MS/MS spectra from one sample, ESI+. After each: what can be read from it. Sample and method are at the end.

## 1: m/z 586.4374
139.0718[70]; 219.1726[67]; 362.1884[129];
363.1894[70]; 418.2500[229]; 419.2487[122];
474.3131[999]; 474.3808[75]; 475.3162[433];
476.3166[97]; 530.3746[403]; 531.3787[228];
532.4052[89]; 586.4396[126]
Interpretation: Likely formula C36H60NO3P ([M+H]+, ion C36H61NO3P+). Likely class: Benzene and substituted derivatives. RT 11.8 min.
Peak assignments: 586.4396 C36H61NO3P+ (precursor) | 530.3746 C32H53NO3P+ loss of C4H8 | 474.3131 C28H45NO3P+ | 418.2500 C24H37NO3P+ | 362.1884 C20H29NO3P+
Possible structures for C36H60NO3P [M+H]+ (probability): 11% CCCCN(CCCC)P(=O)(Oc1ccc(C(C)(C)C)cc1C(C)(C)C)Oc1ccc(C(C)(C)C)cc1C(C)(C)C (in silico) | 3% CC(C)(C)c1cc(C(C)(C)C)c(OP(N)(=O)Oc2c(C(C)(C)C)cc(C(C)(C)C)cc2C(C)(C)C)c(C(C)(C)C)c1 (in silico) | 86% none of these

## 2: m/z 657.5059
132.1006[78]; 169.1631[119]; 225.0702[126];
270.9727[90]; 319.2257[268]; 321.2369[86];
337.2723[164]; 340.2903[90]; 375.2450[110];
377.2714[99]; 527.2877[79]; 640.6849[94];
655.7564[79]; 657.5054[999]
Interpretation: Best ion formula, uncertain: C39H70NaO6+. This ion alone may not settle the call. RT 11.8 min.

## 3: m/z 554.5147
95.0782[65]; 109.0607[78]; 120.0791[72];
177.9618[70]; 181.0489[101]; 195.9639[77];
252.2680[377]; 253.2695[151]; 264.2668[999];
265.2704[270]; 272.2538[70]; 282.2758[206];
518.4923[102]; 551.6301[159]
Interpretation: Likely formula C34H67NO4 ([M+H]+, ion C34H68NO4+). RT 11.9 min.
Peak assignments: 518.4923 C34H64NO2+ loss of 2 H2O | 282.2758 C18H36NO+ | 264.2668 C18H34N+ | 252.2680 C17H34N+ | 120.0791 C8H10N+

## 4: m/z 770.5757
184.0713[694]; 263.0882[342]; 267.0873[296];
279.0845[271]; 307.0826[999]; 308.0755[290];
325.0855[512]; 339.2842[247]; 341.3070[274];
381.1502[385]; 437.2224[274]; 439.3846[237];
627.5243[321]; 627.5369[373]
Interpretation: No formula scored well. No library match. RT 11.9 min.

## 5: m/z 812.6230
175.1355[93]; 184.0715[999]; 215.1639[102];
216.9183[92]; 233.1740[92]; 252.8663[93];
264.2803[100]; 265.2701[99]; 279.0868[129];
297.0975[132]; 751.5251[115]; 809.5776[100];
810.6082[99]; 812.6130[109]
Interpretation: Tentatively the lipid PC 38:3 (C46H86NO8P, [M+H]+). A better scan would help confirm this. RT 12.3 min.
Peak assignments: 233.1740 C12H25O4+ | 215.1639 C12H23O3+

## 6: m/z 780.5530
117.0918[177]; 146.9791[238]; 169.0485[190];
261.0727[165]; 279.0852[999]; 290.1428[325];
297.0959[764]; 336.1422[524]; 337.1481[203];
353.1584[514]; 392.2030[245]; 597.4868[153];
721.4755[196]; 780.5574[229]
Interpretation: Best ion formula, uncertain: C44H79NO8P+. RT 12.4 min.

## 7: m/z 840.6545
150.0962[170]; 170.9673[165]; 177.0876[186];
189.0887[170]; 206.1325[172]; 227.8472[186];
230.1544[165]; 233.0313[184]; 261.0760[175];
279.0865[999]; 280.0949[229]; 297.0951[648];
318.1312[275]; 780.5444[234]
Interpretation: Best ion formula, uncertain: C48H90NO10+. A better scan would help confirm this. RT 12.5 min.
Peak assignments: 318.1312 C17H20NO5+ | 297.0951 C14H17O7+ | 280.0949 C17H14NO3+ | 279.0865 C14H15O6+ | 261.0760 C14H13O5+ | 230.1544 C15H20NO+ | 189.0887 C12H13O2+

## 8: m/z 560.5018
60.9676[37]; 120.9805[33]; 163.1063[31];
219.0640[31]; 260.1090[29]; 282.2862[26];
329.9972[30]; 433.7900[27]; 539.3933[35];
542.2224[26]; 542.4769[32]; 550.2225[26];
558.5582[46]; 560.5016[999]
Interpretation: Ion formula C34H67NNaO3+; adduct and structure open. This ion alone may not settle the call. RT 12.6 min.

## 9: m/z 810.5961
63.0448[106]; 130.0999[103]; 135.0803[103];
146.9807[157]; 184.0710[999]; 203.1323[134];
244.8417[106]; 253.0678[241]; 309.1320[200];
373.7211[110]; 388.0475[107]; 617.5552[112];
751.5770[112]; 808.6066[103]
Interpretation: Best ion formula, uncertain: C46H85NO8P+. RT 12.8 min.

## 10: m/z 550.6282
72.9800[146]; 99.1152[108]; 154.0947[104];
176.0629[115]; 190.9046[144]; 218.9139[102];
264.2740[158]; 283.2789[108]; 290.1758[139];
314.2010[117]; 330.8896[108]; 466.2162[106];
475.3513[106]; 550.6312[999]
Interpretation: Best ion formula, uncertain: C38H80N+. RT 12.9 min.

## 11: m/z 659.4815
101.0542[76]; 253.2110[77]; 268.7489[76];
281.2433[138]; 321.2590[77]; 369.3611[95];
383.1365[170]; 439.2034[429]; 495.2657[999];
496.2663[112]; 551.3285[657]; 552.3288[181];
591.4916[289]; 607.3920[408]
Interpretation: No formula scored well. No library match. RT 12.9 min.

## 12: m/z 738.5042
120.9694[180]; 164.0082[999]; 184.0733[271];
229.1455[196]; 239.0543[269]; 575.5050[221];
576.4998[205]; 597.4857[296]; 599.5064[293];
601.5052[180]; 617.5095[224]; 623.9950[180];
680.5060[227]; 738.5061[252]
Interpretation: Best ion formula, uncertain: C39H74NNaO8P+. RT 13.1 min.
Peak assignments: 738.5061 C39H74NNaO8P+ (precursor) | 617.5095 C37H70NaO5+ | 576.4998 C36H66NO4+ | 575.5050 C37H67O4+ | 164.0082 C2H8NNaO4P+ | 120.9694 C2H2O4P+

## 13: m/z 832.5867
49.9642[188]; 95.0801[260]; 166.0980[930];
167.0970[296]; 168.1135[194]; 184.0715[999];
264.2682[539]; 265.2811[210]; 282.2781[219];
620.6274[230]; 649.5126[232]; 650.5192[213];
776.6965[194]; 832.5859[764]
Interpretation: Tentatively the lipid PC 40:6;O (C48H84NO9P, [M+H-H2O]+). RT 13.1 min.
Peak assignments: 832.5859 C48H83NO8P+ (precursor) | 650.5192 C39H73NO4P+ | 282.2781 C18H36NO+ | 264.2682 C18H34N+

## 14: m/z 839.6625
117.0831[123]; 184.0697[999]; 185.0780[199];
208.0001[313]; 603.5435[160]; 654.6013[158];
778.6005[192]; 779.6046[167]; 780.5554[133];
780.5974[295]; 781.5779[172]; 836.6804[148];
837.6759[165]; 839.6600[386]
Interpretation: Best ion formula, uncertain: C48H92N2O7P+. RT 13.3 min.

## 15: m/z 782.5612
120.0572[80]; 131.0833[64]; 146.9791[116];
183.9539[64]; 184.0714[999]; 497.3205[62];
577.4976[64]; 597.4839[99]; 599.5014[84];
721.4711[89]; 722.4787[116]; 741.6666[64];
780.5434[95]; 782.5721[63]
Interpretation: Likely formula C44H80NO8P ([M+H]+, ion C44H81NO8P+). Likely class: Glycerophospholipids. A better scan would help confirm this. RT 13.3 min.
Peak assignments: 782.5721 C44H81NO8P+ (precursor) | 599.5014 C39H67O4+ | 497.3205 C24H50O8P+

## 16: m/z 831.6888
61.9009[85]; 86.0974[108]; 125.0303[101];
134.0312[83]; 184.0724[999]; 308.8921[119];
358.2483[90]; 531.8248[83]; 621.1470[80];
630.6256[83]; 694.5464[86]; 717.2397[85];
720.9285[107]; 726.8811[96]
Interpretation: Best ion formula, uncertain: C47H96N2O7P+. A better scan would help confirm this. RT 13.5 min.
Peak assignments: 358.2483 C19H37NO3P+ | 86.0974 C5H12N+

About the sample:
Organism listed for the study: Homo sapiens
Acquired on: maXis
Preparation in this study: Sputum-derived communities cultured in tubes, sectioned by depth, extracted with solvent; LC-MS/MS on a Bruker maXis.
Sample: treatment: untreated; material: sputum culture section
Study: 3D WinCF Tubes
